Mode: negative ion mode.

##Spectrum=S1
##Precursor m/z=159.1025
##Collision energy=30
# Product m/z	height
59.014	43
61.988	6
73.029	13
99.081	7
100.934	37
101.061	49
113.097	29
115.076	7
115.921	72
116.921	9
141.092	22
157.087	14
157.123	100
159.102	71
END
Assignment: Tentative composition C8H15O3-. Retention time: 51 s.

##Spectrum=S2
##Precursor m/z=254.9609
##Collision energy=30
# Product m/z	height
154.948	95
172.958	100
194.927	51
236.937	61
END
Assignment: Likely inorganic or metal-containing ion. Estimated probability 0.80. The spectrum may be mixed. Retention time: 238 s.

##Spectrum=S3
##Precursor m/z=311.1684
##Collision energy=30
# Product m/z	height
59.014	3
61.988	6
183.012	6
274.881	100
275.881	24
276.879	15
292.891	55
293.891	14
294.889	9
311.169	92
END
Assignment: Ion C17H27O3S-, likely [M-H]- of C17H28O3S; structure open. Much of the strong signal is not assigned to this ion. The spectrum may be mixed. Retention time: 314 s.

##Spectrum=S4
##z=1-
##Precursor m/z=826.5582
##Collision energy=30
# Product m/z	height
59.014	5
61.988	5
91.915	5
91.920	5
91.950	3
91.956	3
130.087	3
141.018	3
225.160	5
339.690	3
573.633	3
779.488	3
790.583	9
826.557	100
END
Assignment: Precursor loses HCl to 790.583. Small ions: 130.087 C6H12NO2-, 59.014 C2H3O2-. No formula scored well. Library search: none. Retention time: 61 s.

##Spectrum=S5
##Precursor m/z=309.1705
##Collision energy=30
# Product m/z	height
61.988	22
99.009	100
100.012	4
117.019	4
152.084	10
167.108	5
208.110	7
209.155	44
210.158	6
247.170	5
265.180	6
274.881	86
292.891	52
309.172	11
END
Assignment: Ion formula C17H25O5-; adduct and structure open. Retention time: 50 s.

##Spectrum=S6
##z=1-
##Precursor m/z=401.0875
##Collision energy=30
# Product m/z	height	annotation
59.014	5	C2H3O2-
82.954	7
121.029	100	C7H5O2-
122.033	9
181.066	5	C13H9O-
225.056	12	C14H9O3- loss of C6H8O6
313.072	41	C17H13O6- loss of C3H4O3
314.075	9
357.062	8	C18H13O8- loss of C2H4O
358.065	2
401.088	24	C20H17O9- (precursor)
END
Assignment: Tentative composition C20H17O9-. Estimated probability 0.66. Retention time: 46 s.
Structure candidates for C20H18O9 [M-H]-, most likely first: O=C(O)c1ccc(C(=O)OCCOC(=O)c2ccc(C(=O)OCCO)cc2)cc1, p=0.34; O=C(O)c1ccc(C(=O)OCCOCCOC(=O)c2ccc(C(=O)O)cc2)cc1, p=0.08; other, p=0.58

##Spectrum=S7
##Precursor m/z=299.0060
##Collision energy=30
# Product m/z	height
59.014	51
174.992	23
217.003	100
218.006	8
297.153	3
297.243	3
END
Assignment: Small ions: 59.014 C2H3O2-. Ranked ion formulas (unconfirmed): C9H4FN4O7- 0.17. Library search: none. Retention time: 439 s.

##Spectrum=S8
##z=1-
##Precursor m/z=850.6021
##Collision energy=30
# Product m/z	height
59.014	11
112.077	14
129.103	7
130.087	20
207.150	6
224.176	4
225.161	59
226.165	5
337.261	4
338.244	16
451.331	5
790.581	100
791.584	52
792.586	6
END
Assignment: Precursor loses C2H4O2 to 790.581. Small ions: 130.087 C6H12NO2-, 129.103 C6H13N2O-, 112.077 C6H10NO-, 59.014 C2H3O2-. No formula scored well. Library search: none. Retention time: 59 s.

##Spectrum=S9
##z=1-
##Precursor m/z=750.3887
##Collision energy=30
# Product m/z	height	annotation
59.014	6	C2H3O2-
61.988	14
204.139	10	C13H18NO-
232.135	8	C14H18NO2-
303.102	6	C20H15O3-
318.145	8	C16H20N3O4-
524.278	100
525.281	22
696.178	7
714.410	14	C42H56N3O7- loss of HCl
715.412	14
END
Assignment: Tentative composition C42H57ClN3O7-. Estimated probability 0.50. Retention time: 403 s.

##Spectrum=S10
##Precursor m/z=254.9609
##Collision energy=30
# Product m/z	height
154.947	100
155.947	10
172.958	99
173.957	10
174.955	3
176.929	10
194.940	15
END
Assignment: Likely inorganic or metal-containing ion. Estimated probability 0.80. Retention time: 116 s.

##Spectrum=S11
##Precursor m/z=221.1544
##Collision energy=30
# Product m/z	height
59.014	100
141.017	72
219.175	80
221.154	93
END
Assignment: Tentative composition C14H21O2-. May be an in-source fragment. Retention time: 53 s.

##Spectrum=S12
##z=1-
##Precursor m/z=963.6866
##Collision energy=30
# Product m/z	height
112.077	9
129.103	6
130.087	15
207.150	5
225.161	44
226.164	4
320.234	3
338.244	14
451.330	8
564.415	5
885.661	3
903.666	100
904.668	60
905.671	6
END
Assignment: Precursor loses C2H4O2 to 903.666. Small ions: 130.087 C6H12NO2-, 129.103 C6H13N2O-, 112.077 C6H10NO-. No formula scored well. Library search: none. Retention time: 60 s.

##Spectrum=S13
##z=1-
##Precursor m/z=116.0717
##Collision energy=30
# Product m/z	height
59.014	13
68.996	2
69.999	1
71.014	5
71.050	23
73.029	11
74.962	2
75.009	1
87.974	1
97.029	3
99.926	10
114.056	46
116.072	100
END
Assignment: Ion C5H10NO2-, likely [M-H]- of C5H11NO2; structure open. Retention time: 72 s.

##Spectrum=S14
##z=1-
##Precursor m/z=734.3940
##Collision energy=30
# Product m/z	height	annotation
59.014	7	C2H3O2-
61.988	20
88.965	6
129.036	6
181.907	7
232.134	56	C14H18NO2-
275.140	10	C15H19N2O3-
278.030	6
318.146	11	C16H20N3O4-
508.282	100
509.287	30
599.340	7	C38H48ClN2O2- loss of C4H9NO4
698.420	52
699.417	27
END
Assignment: Tentative composition C42H57ClN3O6-. Estimated probability 0.81. Retention time: 432 s.

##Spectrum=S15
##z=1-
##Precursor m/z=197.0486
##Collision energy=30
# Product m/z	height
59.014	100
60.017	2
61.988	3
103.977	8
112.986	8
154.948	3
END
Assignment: Small ions: 59.014 C2H3O2-. Ranked ion formulas (unconfirmed): C6H13O5S- 0.51. Top candidate: [M-H]- of C6H14O5S. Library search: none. Retention time: 553 s.

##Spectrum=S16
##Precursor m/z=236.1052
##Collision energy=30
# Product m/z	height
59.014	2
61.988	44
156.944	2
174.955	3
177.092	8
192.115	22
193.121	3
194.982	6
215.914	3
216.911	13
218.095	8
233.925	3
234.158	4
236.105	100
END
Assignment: Precursor loses H2O to 218.095, CO2 to 192.115. No formula scored well. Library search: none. Retention time: 52 s.

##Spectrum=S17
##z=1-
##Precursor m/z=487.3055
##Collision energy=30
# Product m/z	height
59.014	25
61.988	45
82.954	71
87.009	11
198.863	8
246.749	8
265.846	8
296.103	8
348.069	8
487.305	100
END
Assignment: Small ions: 87.009 C3H3O3-, 59.014 C2H3O2-. No formula scored well. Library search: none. Retention time: 63 s.

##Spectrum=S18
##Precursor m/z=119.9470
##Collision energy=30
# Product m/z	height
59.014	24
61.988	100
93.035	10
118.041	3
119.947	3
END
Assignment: No formula scored well. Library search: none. Retention time: 697 s.

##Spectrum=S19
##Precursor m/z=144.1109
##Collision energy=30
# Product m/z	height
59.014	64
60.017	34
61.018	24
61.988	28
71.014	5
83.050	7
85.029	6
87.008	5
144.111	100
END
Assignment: Tentative composition C8H15O2-. What was isolated is the M+1 isotope of that ion. Retention time: 57 s.

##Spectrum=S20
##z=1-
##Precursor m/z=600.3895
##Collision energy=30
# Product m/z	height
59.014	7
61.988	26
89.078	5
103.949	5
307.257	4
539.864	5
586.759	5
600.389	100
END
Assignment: Small ions: 59.014 C2H3O2-. Ranked ion formulas (unconfirmed): C35H54NO7- 0.12. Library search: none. Retention time: 63 s.

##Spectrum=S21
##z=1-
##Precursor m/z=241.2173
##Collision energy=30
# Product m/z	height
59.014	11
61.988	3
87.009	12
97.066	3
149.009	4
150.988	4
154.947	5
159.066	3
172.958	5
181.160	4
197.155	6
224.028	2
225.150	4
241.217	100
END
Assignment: Tentative composition C15H29O2-. Retention time: 649 s.

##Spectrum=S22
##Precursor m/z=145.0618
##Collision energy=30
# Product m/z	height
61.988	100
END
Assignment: Ion formula C5H9N2O3-; adduct and structure open. Estimated probability 1.00. Retention time: 83 s.

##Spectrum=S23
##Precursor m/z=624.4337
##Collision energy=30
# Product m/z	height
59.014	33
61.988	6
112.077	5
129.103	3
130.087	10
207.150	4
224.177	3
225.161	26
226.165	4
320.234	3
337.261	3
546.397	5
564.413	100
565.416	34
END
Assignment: Precursor loses C2H4O2 to 564.413. Small ions: 130.087 C6H12NO2-, 112.077 C6H10NO-, 59.014 C2H3O2-. No formula scored well. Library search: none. Retention time: 62 s.

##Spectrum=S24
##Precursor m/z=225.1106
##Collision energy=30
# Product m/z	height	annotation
59.014	100	C2H3O2- loss of C8H15NaO2
60.017	2
141.017	17	C4H6NaO4- loss of C6H12
142.020	3
143.108	75	C8H15O2- loss of C2H3NaO2
144.111	7
167.020	3
225.111	2	C10H18NaO4- (precursor)
END
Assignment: Tentative composition C10H18NaO4-. This ion alone may not settle the call. Estimated probability 0.79. Retention time: 57 s.

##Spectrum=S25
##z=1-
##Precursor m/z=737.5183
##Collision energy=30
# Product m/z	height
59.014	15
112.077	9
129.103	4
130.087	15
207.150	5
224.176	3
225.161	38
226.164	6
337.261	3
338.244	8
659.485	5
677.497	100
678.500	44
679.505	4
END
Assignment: Precursor loses C2H4O2 to 677.497. Small ions: 130.087 C6H12NO2-, 112.077 C6H10NO-, 59.014 C2H3O2-. No formula scored well. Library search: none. Retention time: 60 s.

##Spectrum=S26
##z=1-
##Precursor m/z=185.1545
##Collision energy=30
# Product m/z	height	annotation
57.034	4	C3H5O- loss of C8H16O
59.014	5	C2H3O2- loss of C9H18
61.988	5
87.009	11
88.040	3
97.066	9	C6H9O- loss of C5H12O
104.035	25
111.082	3	C7H11O- loss of C4H10O
123.082	4	C8H11O- loss of C3H10O
124.991	4
125.097	13	C8H13O- loss of C3H8O
141.092	8	C8H13O2- loss of C3H8
141.129	4	C9H17O- loss of C2H4O
185.155	100	C11H21O2- (precursor)
END
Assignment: Ion formula C11H21O2-; adduct and structure open. Estimated probability 0.99. Retention time: 74 s.

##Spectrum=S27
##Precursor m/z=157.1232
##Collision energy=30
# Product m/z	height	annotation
59.014	100	C2H3O2- loss of C7H14
60.017	3
100.933	3
115.921	5
157.123	31	C9H17O2- (precursor)
END
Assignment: [M-H]- of C9H18O2; best candidate, uncertain: Heptyl acetate, CCCCCCCOC(C)=O. Likely class: Carboxylic acids and derivatives. Estimated probability 0.66. The spectrum may be mixed. Retention time: 89 s.
Structure candidates for C9H18O2 [M-H]-, most likely first: Heptyl acetate, CCCCCCCOC(C)=O, p=0.66; other, p=0.34

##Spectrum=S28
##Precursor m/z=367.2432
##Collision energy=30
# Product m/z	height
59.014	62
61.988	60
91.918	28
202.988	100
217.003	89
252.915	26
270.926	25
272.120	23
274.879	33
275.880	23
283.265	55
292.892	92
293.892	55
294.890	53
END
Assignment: Small ions: 59.014 C2H3O2-. No formula scored well. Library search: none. Retention time: 325 s.

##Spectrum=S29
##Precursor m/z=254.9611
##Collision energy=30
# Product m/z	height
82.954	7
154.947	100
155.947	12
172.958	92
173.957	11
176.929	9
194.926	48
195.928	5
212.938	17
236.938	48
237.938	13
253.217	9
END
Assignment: Likely inorganic or metal-containing ion. Estimated probability 0.80. The spectrum may be mixed. Retention time: 396 s.

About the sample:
Species: Homo sapiens
Instrument: Thermo Q Exactive Orbitrap
This injection: material: blood serum; treatment: ayahuasca; clinical group: treatment-resistant depression; chromatography: Reversed phase; ACQUITY UPLC BEH C18 (50 x 2.1 mm, 1.7 µm)
Title: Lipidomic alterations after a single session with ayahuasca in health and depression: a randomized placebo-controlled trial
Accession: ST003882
